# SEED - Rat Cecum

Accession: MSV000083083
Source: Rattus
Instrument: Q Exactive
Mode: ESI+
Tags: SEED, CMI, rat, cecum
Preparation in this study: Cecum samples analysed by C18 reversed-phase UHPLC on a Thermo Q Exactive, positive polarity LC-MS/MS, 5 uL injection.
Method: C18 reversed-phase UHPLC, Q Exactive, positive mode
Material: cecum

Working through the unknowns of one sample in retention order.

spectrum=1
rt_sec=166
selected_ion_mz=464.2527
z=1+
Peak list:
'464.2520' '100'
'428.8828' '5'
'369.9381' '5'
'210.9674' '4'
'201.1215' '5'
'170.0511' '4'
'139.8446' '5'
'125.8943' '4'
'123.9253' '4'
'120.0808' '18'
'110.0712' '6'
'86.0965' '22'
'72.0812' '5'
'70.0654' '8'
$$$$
Ion C25H35N3NaO4+, likely [M+Na]+ of C25H35N3O4; structure open. This ion alone may not settle the call.
Peaks:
- 464.2520 precursor
- 201.1215 C7H18N2NaO3+
- 120.0808 C8H10N+
- 110.0712 C5H8N3+
- 86.0965 C5H12N+
- 72.0812 C4H10N+
- 70.0654 C4H8N+

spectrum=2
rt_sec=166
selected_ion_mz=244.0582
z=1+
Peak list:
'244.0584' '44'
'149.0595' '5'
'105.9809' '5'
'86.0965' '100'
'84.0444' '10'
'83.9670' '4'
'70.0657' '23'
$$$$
Ion formula C11H11NNaO4+; adduct and structure open. This ion alone may not settle the call. Much of the strong signal is not assigned to this ion.

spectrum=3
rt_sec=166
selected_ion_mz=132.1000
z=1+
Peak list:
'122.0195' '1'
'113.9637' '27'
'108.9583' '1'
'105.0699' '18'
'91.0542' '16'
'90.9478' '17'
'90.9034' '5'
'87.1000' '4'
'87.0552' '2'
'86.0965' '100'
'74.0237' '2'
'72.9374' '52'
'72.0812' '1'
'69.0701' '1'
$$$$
Ion C6H14NO2+, likely [M+H]+ of C6H13NO2; structure open. Much of the strong signal is not assigned to this ion.

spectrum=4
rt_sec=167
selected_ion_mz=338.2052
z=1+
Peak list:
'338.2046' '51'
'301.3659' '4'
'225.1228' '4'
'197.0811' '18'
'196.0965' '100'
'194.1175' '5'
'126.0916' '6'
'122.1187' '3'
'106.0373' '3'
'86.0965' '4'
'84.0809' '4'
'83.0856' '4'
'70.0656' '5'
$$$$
Ion C15H29N3NaO4+, likely [M+Na]+ of C15H29N3O4; structure open. A better scan would help confirm this.
Peaks:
- 338.2046 precursor
- 225.1228 C11H17N2O3+
- 197.0811 C10H13O4+
- 196.0965 C10H14NO3+
- 194.1175 C11H16NO2+
- 126.0916 C7H12NO+
- 86.0965 C5H12N+
- 83.0856 C6H11+
- 70.0656 C4H8N+

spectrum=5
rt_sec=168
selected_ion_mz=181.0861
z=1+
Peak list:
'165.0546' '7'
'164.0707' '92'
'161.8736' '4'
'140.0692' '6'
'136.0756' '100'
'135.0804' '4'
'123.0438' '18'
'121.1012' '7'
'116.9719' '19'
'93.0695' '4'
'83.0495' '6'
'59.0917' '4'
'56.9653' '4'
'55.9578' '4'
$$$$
Ion formula probably C10H13O3+. A better scan would help confirm this. Much of the strong signal is not assigned to this ion.

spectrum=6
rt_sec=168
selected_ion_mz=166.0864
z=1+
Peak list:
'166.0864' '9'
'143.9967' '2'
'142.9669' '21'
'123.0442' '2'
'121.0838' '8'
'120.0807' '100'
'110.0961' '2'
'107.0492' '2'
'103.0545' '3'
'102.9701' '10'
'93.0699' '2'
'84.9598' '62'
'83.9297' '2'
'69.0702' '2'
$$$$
Tentatively Phenylalanine, NC(Cc1ccccc1)C(=O)O (C9H11NO2, [M+H]+).
Structure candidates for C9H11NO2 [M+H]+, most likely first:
- 53% Phenylalanine, NC(Cc1ccccc1)C(=O)O
- 47% not listed
Peaks:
- 166.0864 precursor
- 120.0807 C8H10N+ (loss of CH2O2)

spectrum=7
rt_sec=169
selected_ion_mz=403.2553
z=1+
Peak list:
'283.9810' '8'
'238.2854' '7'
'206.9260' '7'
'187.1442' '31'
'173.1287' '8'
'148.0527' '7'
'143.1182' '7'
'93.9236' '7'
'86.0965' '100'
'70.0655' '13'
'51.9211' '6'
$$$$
Ion C18H35N4O6+, likely [M+H]+ of C18H34N4O6; structure open. A better scan would help confirm this.
Peaks:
- 187.1442 C9H19N2O2+
- 173.1287 C8H17N2O2+
- 143.1182 C7H15N2O+
- 86.0965 C5H12N+
- 70.0655 C4H8N+

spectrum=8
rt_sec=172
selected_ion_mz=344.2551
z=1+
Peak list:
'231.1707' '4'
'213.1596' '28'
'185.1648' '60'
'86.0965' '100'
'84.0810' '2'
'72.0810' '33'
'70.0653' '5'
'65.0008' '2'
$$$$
Tentatively Val-Leu-Ile, CCC(C)C(NC(=O)C(CC(C)C)NC(=O)C(N)C(C)C)C(=O)O or a related isomer (C17H33N3O4, [M+H]+). Class: Polypeptides.
Structure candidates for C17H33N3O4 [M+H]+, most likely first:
- 6% Val-Ile-Ile, CCC(C)C(NC(=O)C(NC(=O)C(N)C(C)C)C(C)CC)C(=O)O
- 4% Val-Ile-Leu, CCC(C)C(NC(=O)C(N)C(C)C)C(=O)NC(CC(C)C)C(=O)O
- 3% Val-Leu-Ile, CCC(C)C(NC(=O)C(CC(C)C)NC(=O)C(N)C(C)C)C(=O)O
- 87% not listed
Peaks:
- 213.1596 C11H21N2O2+
- 185.1648 C10H21N2O+
- 86.0965 C5H12N+
- 72.0810 C4H10N+
- 70.0653 C4H8N+

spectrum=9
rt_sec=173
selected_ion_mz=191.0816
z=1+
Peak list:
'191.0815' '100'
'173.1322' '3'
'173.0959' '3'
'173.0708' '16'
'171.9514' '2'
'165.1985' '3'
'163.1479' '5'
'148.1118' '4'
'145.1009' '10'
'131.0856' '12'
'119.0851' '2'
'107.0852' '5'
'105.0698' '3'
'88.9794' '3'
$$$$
Ion formula C10H11N2O2+; adduct and structure open.

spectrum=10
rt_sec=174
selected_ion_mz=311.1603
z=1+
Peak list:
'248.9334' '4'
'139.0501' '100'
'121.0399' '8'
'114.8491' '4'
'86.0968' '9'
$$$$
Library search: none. Tentative formulas, best first: C15H23N2O5+ (score 0.49, explains 80%). By mass alone: 139.0501 C6H7N2O2+, 86.0968 C5H12N+.

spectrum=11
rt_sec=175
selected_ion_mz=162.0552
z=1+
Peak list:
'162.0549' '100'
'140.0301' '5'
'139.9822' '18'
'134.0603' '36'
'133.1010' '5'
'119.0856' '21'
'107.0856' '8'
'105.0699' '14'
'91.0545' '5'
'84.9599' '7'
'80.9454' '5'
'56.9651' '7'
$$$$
Ion formula probably C9H8NO2+. A better scan would help confirm this.

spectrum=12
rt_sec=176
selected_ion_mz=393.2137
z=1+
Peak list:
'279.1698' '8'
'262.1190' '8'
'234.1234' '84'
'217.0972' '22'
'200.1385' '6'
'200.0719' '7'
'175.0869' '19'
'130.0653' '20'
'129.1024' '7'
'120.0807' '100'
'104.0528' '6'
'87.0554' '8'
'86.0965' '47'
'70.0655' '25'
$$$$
Tentatively Asn-Phe-Leu, CC(C)CC(NC(=O)C(Cc1ccccc1)NC(=O)C(N)CC(N)=O)C(=O)O or a related isomer (C19H28N4O5, [M+H]+).
Structure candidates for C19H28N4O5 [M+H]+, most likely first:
- 32% Asn-Phe-Leu, CC(C)CC(NC(=O)C(Cc1ccccc1)NC(=O)C(N)CC(N)=O)C(=O)O
- 9% Asn-Phe-Ile, CCC(C)C(NC(=O)C(Cc1ccccc1)NC(=O)C(N)CC(N)=O)C(=O)O
- 59% not listed
Peaks:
- 279.1698 C15H23N2O3+
- 262.1190 C13H16N3O3+
- 234.1234 C12H16N3O2+
- 217.0972 C12H13N2O2+
- 200.1385 C9H18N3O2+
- 175.0869 C10H11N2O+
- 130.0653 C9H8N+
- 129.1024 C6H13N2O+
- 120.0807 C8H10N+
- 87.0554 C3H7N2O+
- 86.0965 C5H12N+
- 70.0655 C4H8N+

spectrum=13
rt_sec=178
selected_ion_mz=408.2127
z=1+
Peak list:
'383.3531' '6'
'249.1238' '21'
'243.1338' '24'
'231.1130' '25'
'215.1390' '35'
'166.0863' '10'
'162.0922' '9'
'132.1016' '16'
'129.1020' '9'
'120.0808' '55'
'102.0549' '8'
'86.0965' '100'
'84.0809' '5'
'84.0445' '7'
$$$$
Tentatively Ile-Glu-Phe, CCC(C)C(N)C(=O)NC(CCC(=O)O)C(=O)NC(Cc1ccccc1)C(=O)O or a related isomer (C20H29N3O6, [M+H]+).
Structure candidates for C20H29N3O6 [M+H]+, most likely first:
- 34% Ile-Glu-Phe, CCC(C)C(N)C(=O)NC(CCC(=O)O)C(=O)NC(Cc1ccccc1)C(=O)O
- 9% Leu-Glu-Phe, CC(C)CC(N)C(=O)NC(CCC(=O)O)C(=O)NC(Cc1ccccc1)C(=O)O
- 4% Glu-Ile-Phe, CCC(C)C(NC(=O)C(N)CCC(=O)O)C(=O)NC(Cc1ccccc1)C(=O)O
- 53% not listed
Peaks:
- 249.1238 C13H17N2O3+
- 243.1338 C11H19N2O4+
- 231.1130 C13H15N2O2+
- 215.1390 C10H19N2O3+
- 166.0863 C9H12NO2+
- 162.0922 C10H12NO+
- 132.1016 C6H14NO2+
- 129.1020 C6H13N2O+
- 120.0808 C8H10N+
- 102.0549 C4H8NO2+
- 86.0965 C5H12N+
- 84.0809 C5H10N+
- 84.0445 C4H6NO+

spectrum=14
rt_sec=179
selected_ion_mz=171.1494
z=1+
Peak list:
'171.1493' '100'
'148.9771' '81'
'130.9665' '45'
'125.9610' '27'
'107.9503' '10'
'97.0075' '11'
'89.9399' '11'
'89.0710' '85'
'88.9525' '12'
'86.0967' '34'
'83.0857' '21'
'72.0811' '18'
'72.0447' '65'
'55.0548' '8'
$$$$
Tentatively 3-Cyclohexyl-1,1-dimethylurea, CN(C)C(=O)NC1CCCCC1 (C9H18N2O, [M+H]+).
Structure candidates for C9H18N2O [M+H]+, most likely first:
- 59% 3-Cyclohexyl-1,1-dimethylurea, CN(C)C(=O)NC1CCCCC1
- 41% not listed
Peaks:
- 171.1493 precursor
- 89.0710 C3H9N2O+ (loss of C6H10)
- 86.0967 C5H12N+ (loss of C4H7NO)
- 83.0857 C6H11+ (loss of C3H8N2O)
- 72.0811 C4H10N+ (loss of C5H9NO)
- 72.0447 C3H6NO+ (loss of C6H13N)
- 55.0548 C4H7+

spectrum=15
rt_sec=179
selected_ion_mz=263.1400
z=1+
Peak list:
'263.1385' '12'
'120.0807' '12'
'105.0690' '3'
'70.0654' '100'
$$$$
Tentatively Prolylyphenylalanine, O=C(O)C(Cc1ccccc1)NC(=O)C1CCCN1 or a related isomer (C14H18N2O3, [M+H]+). Class: Carboxylic acids and derivatives. A better scan would help confirm this.
Structure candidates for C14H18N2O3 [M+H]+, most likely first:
- 67% Prolylyphenylalanine, O=C(O)C(Cc1ccccc1)NC(=O)C1CCCN1
- 33% not listed
Peaks:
- 263.1385 precursor
- 120.0807 C8H10N+
- 70.0654 C4H8N+

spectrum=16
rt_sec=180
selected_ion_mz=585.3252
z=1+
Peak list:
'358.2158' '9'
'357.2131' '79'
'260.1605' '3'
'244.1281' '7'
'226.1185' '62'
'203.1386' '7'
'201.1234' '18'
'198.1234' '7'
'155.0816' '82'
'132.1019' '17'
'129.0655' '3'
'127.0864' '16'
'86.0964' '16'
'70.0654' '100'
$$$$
Ion C26H45N6O9+, likely [M+H]+ of C26H44N6O9; structure open.
Peaks:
- 244.1281 C10H18N3O4+
- 226.1185 C10H16N3O3+
- 203.1386 C9H19N2O3+
- 201.1234 C9H17N2O3+
- 198.1234 C9H16N3O2+
- 155.0816 C7H11N2O2+
- 132.1019 C6H14NO2+
- 127.0864 C6H11N2O+
- 86.0964 C5H12N+
- 70.0654 C4H8N+

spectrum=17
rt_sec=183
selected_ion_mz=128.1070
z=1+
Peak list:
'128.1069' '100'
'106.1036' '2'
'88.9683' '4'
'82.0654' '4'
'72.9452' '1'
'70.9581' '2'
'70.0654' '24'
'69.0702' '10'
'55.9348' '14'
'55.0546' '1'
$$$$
Ion formula probably C7H14NO+.
Peaks:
- 128.1069 precursor
- 82.0654 C5H8N+ (loss of C2H6O)
- 70.0654 C4H8N+ (loss of C3H6O)
- 69.0702 C5H9+ (loss of C2H5NO)
- 55.0546 C4H7+ (loss of C3H7NO)

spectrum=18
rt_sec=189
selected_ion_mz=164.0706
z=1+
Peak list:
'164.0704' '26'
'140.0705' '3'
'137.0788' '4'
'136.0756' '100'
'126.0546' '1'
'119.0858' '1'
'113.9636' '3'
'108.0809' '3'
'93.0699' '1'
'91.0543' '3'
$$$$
Ion formula C9H10NO2+; adduct and structure open. A better scan would help confirm this.
Peaks:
- 164.0704 precursor
- 136.0756 C8H10NO+ (loss of CO)

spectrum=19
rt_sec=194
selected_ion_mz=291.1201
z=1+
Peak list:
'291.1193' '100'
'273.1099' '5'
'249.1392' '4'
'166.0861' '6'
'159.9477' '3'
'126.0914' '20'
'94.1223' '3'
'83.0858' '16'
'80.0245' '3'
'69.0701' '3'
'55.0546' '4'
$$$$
Ion formula probably C14H20NaO5+. A better scan would help confirm this.

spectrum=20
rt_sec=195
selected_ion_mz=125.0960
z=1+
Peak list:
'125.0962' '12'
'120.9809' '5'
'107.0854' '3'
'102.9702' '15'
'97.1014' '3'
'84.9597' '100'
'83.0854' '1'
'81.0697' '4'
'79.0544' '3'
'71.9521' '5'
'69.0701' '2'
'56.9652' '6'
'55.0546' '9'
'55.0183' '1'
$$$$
Ion C8H13O+, likely [M+H]+ of C8H12O; structure open. Much of the strong signal is not assigned to this ion.

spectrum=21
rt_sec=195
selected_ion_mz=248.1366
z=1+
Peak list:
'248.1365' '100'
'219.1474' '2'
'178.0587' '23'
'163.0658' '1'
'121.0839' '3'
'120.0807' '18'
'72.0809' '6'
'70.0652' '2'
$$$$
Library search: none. No formula scored well. By mass alone: 120.0807 C8H10N+, 72.0809 C4H10N+, 70.0652 C4H8N+. Often a marker: 120.0807 (phenylalanine immonium); isomers are possible.

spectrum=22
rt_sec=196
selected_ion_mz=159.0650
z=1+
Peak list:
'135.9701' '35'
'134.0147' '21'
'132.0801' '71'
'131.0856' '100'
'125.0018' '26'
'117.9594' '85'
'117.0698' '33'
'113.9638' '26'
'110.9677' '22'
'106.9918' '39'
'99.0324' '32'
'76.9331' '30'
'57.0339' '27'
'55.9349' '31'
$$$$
Ion formula probably C7H11O4+. A better scan would help confirm this.

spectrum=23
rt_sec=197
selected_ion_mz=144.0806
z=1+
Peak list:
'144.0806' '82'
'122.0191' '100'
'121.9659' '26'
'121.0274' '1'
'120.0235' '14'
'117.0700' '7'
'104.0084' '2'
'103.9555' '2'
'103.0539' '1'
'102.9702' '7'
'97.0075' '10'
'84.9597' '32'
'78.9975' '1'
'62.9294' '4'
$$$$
Ion formula C10H10N+; adduct and structure open. Possibly formed in the source. Much of the strong signal is not assigned to this ion.

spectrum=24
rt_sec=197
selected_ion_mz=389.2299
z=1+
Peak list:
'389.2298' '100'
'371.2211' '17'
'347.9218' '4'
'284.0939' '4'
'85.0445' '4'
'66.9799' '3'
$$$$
Ion formula probably C21H34NaO5+.

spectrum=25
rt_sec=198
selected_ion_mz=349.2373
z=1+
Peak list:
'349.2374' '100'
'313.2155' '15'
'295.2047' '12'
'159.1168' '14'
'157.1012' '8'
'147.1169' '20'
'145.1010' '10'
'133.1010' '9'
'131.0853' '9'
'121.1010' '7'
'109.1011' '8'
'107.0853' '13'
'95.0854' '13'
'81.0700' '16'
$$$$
Tentatively Alfadolone, CC12CC(=O)C3C(CCC4CC(O)CCC43C)C1CCC2C(=O)CO or a related isomer (C21H32O4, [M+H]+).
Structure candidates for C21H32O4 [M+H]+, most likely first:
- 44% Alfadolone, CC12CC(=O)C3C(CCC4CC(O)CCC43C)C1CCC2C(=O)CO
- 20% CC(=O)C1(O)CCC2C3CCC4CC(O)CCC4(C)C3C(=O)CC21C
- 7% CC(=O)C1CCC2C3CCC4CC(O)C(O)CC4(C)C3C(=O)CC12C
- 29% not listed
Peaks:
- 349.2374 precursor
- 313.2155 C21H29O2+ (loss of 2 H2O)
- 295.2047 C21H27O+ (loss of 3 H2O)
- 159.1168 C12H15+
- 157.1012 C12H13+
- 147.1169 C11H15+
- 145.1010 C11H13+
- 133.1010 C10H13+
- 131.0853 C10H11+
- 121.1010 C9H13+
- 109.1011 C8H13+
- 107.0853 C8H11+
- 95.0854 C7H11+
- 81.0700 C6H9+

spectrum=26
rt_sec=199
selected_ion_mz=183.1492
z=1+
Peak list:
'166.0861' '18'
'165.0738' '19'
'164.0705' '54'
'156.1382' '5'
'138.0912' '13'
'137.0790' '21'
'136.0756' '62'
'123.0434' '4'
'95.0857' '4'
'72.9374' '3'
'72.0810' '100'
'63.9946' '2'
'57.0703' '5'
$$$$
Ion formula C10H19N2O+; adduct and structure open. Much of the strong signal is not assigned to this ion.

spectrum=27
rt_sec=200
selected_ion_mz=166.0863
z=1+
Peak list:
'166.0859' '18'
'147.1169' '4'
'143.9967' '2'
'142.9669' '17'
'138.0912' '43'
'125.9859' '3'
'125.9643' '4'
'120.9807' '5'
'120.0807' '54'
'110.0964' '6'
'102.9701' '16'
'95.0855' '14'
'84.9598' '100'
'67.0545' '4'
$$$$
Ion formula C9H12NO2+; adduct and structure open. Much of the strong signal is not assigned to this ion.

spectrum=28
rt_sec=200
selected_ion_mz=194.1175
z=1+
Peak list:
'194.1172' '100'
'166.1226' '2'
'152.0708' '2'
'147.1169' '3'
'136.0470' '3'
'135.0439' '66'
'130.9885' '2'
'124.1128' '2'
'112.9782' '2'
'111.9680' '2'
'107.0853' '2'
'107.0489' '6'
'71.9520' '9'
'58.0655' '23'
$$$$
Tentatively (4-carboxyphenyl)methyl-trimethylazanium, C[N+](C)(C)Cc1ccc(C(=O)O)cc1 (C11H16NO2, [M]+).
Structure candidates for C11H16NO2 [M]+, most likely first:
- 56% (4-carboxyphenyl)methyl-trimethylazanium, C[N+](C)(C)Cc1ccc(C(=O)O)cc1
- 6% (3-carboxyphenyl)methyl-trimethylazanium, C[N+](C)(C)Cc1cccc(C(=O)O)c1
- 38% not listed
Peaks:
- 194.1172 precursor
- 135.0439 C8H7O2+ (loss of C3H9N)
- 107.0489 C7H7O+ (loss of C4H9NO)
- 58.0655 C3H8N+

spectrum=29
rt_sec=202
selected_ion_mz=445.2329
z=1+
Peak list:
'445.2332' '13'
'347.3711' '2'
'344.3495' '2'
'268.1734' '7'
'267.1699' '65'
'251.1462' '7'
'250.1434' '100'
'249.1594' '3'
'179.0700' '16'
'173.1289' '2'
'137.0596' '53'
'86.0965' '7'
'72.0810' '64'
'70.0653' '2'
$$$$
Tentatively JBIR-94, COc1cc(CCC(=O)NCCCCNC(=O)CCc2ccc(O)c(OC)c2)ccc1O (C24H32N2O6, [M+H]+).
Structure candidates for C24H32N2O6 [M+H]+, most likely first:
- 70% JBIR-94, COc1cc(CCC(=O)NCCCCNC(=O)CCc2ccc(O)c(OC)c2)ccc1O
- 30% not listed
Peaks:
- 445.2332 precursor
- 267.1699 C14H23N2O3+
- 250.1434 C14H20NO3+
- 179.0700 C10H11O3+
- 137.0596 C8H9O2+
- 86.0965 C5H12N+
- 72.0810 C4H10N+
